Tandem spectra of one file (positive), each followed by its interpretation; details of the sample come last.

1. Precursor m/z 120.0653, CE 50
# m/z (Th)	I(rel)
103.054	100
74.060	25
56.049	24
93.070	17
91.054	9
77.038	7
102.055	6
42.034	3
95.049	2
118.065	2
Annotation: Fragment formulas: 74.060 C3H8NO+, 56.049 C3H6N+. Composition C4H10NO3+; not identified further. The spectrum may be mixed. It comes off at 8.8 min.

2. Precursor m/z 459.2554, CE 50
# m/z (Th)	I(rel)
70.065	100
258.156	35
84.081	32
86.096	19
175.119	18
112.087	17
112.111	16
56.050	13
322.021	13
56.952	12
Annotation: Tentative composition C19H35N6O7+. This spectrum alone may not be enough to confirm it. It comes off at 8.8 min.

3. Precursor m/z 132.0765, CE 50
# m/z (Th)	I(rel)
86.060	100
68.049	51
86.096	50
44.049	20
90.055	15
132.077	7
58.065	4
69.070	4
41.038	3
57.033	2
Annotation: Composition C4H10N3O2+; not identified further. The spectrum may be mixed. It comes off at 8.8 min.

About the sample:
Instrument: Thermo Orbitrap Exploris 240
Run type: pooled QC
Sample: material: Bacterial cells
Dataset: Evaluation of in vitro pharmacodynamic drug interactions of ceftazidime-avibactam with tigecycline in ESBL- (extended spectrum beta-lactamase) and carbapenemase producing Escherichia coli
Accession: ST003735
